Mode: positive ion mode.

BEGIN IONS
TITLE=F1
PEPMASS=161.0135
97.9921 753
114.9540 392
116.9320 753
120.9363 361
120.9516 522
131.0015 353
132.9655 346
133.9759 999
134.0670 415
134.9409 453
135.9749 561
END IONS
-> Likely inorganic or metal-containing ion. tR 1.0 min.

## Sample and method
Sample origin: Homo sapiens
Mass spectrometer: maXis
Preparation in this study: Mucus samples analysed by UPLC-MS/MS on a maXis QTOF instrument.
Sample: material: sinus mucus
Project: CF sinusitis samples
